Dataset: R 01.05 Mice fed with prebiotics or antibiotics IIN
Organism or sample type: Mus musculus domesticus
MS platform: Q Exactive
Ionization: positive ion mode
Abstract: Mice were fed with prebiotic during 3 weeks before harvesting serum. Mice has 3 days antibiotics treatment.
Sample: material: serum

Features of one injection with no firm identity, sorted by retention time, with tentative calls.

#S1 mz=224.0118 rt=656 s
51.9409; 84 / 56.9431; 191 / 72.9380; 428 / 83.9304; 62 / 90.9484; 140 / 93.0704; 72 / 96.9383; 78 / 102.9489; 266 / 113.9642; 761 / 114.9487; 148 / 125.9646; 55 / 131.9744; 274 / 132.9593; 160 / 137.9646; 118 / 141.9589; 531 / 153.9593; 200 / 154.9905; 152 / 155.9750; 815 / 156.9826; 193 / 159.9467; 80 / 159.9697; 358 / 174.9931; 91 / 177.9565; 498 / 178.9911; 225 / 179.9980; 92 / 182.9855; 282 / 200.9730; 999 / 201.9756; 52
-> Reads as inorganic or metal-containing ion.

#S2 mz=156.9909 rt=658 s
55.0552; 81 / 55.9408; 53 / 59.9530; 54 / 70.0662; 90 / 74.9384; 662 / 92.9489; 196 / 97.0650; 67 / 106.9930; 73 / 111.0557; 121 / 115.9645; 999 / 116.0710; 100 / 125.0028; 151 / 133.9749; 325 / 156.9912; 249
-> Reads as inorganic or metal-containing ion.

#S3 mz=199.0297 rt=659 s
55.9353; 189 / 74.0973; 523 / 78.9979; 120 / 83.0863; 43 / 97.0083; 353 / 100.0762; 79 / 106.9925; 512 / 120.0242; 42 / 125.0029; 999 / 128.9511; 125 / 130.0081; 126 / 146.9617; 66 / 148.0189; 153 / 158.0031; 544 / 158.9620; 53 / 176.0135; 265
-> No annotation.

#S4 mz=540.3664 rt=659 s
60.0817; 273 (C3H10N+) / 71.0738; 93 / 86.0972; 530 (C5H12N+) / 104.1076; 999 (C5H14NO+) / 125.0002; 229 (C2H6O4P+) / 184.0736; 564 (C5H15NO4P+) / 540.3667; 622 (precursor)
-> Ion C26H55NO8P+, likely [M+H]+ of C26H54NO8P; structure open.

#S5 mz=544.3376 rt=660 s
55.0552; 219 (C4H7+) / 56.0504; 38 (C3H6N+) / 57.0344; 101 (C3H5O+) / 57.0708; 115 (C4H9+) / 67.0551; 127 (C5H7+) / 68.0956; 40 / 69.0707; 228 (C5H9+) / 71.0737; 98 / 71.0863; 38 (C5H11+) / 79.0549; 35 (C6H7+) / 81.0707; 149 (C6H9+) / 83.0863; 136 (C6H11+) / 86.0972; 451 (C5H12N+) / 93.0706; 52 (C7H9+) / 95.0861; 136 (C7H11+) / 97.1019; 66 (C7H13+) / 107.0860; 42 (C8H11+) / 109.1017; 50 (C8H13+) / 111.1175; 34 (C8H15+) / 121.1017; 64 (C9H13+) / 135.1171; 42 (C10H15+) / 146.9820; 597 (C2H5NaO4P+) / 339.2901; 215 / 485.2677; 29 (C23H43NaO7P+ loss of C3H9N) / 544.3381; 999 (precursor)
-> Likely the lipid LPC 18:1 (C26H52NO7P, [M+Na]+).

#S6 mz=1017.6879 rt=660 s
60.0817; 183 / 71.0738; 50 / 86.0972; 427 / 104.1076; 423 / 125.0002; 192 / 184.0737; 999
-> Low-mass fragments fit 104.1076 C5H14NO+, 86.0972 C5H12N+, 60.0817 C3H10N+. Often a marker: 104.1076 (choline); isomers are possible.

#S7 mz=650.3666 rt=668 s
60.0817; 190 (C3H10N+) / 71.0738; 69 / 86.0972; 630 (C5H12N+) / 98.9850; 46 (H4O4P+) / 125.0001; 289 (C2H6O4P+) / 184.0736; 999 (C5H15NO4P+) / 650.3635; 267 (precursor)
-> Tentative composition C31H57NO11P+. Likely class: Glycerophospholipids.

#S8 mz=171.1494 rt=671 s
55.0552; 257 (C4H7+ loss of C5H12N2O) / 72.0452; 997 (C3H6NO+ loss of C6H13N) / 78.9978; 82 / 83.0863; 231 (C6H11+ loss of C3H8N2O) / 84.0451; 140 (C4H6NO+ loss of C5H13N) / 89.0716; 961 (C3H9N2O+ loss of C6H10) / 97.0083; 468 / 107.9510; 44 / 120.0241; 281 / 125.9615; 64 / 130.0083; 263 / 130.0507; 108 / 130.9668; 87 / 143.0394; 41 / 148.0185; 314 / 148.9772; 89 / 171.1495; 999 (precursor)
-> Ion C9H19N2O+, likely [M+H]+ of C9H18N2O; structure open.
Structure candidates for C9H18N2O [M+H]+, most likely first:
  3-Cyclohexyl-1,1-dimethylurea, CN(C)C(=O)NC1CCCCC1, p=0.43
  other, p=0.57

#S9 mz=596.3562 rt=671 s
60.0817; 215 (C3H10N+) / 71.0738; 80 / 86.0972; 687 (C5H12N+) / 98.9847; 43 (H4O4P+) / 104.1077; 51 (C5H14NO+) / 125.0002; 296 (C2H6O4P+) / 184.0737; 999 (C5H15NO4P+) / 596.3566; 417 (precursor)
-> Likely the lipid PC 20:1;O2 (C28H54NO10P, [M+H]+).

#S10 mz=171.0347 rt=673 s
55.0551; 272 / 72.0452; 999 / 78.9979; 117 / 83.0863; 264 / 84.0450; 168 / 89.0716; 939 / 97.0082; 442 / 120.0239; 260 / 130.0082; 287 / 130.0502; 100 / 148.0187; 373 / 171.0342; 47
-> Low-mass fragments fit 84.0450 C4H6NO+, 55.0551 C4H7+. Often a marker: 84.0450 (glutamate or glutamine fragment); isomers are possible.

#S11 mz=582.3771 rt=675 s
60.0817; 285 (C3H10N+) / 71.0739; 105 / 86.0972; 809 (C5H12N+) / 98.9848; 48 (H4O4P+) / 104.1075; 81 (C5H14NO+) / 125.0002; 386 (C2H6O4P+) / 184.0737; 999 (C5H15NO4P+) / 582.3775; 417 (precursor)
-> A weak lead: PC 20:0;O, C28H57NO9P, [M]+.

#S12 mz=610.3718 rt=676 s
60.0817; 192 (C3H10N+) / 71.0738; 66 / 86.0972; 600 (C5H12N+) / 104.1075; 45 (C5H14NO+) / 125.0002; 303 (C2H6O4P+) / 184.0737; 999 (C5H15NO4P+) / 610.3722; 364 (precursor)
-> A weak lead: PC 21:1;O2, C29H56NO10P, [M+H]+.

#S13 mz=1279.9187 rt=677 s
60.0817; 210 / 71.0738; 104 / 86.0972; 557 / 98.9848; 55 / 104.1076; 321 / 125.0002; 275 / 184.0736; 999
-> Low-mass fragments fit 104.1076 C5H14NO+, 86.0972 C5H12N+, 60.0817 C3H10N+. Often a marker: 104.1076 (choline); isomers are possible.

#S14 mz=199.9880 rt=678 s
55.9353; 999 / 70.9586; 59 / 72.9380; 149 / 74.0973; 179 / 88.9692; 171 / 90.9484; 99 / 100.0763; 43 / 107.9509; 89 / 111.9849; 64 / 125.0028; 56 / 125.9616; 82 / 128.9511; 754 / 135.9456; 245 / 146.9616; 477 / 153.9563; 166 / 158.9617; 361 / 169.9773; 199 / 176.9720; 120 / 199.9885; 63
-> Reads as inorganic or metal-containing ion.

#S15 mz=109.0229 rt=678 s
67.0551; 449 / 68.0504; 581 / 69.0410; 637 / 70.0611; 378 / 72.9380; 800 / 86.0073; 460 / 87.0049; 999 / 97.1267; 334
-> Reads as inorganic or metal-containing ion. A better scan would help confirm this.

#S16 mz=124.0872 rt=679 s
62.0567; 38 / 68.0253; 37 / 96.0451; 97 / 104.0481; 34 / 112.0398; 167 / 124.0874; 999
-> Tentative composition C6H10N3+.

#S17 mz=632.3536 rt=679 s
57.0707; 104 (C4H9+) / 68.9216; 48 / 71.0737; 92 / 71.0865; 89 (C5H11+) / 86.0972; 604 (C5H12N+) / 87.0449; 154 (C4H7O2+) / 125.9603; 50 / 146.9822; 300 (C2H5NaO4P+) / 184.0733; 77 / 449.2896; 342 (C24H42NaO6+ loss of C5H14NO4P) / 632.3538; 999 (precursor)
-> Likely the lipid PC 21:1;O2 (C29H56NO10P, [M+Na]+).

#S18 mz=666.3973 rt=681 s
60.0817; 210 (C3H10N+) / 71.0738; 84 / 86.0972; 621 (C5H12N+) / 104.1074; 57 (C5H14NO+) / 125.0002; 239 (C2H6O4P+) / 184.0736; 999 (C5H15NO4P+) / 666.3981; 310 (precursor)
-> Likely the lipid PC 24:2;O3 (C32H60NO11P, [M+H]+).

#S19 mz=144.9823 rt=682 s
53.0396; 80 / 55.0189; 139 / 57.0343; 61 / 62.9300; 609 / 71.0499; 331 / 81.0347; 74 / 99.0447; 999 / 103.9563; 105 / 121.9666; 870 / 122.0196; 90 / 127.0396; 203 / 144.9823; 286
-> Reads as inorganic or metal-containing ion. A better scan would help confirm this.
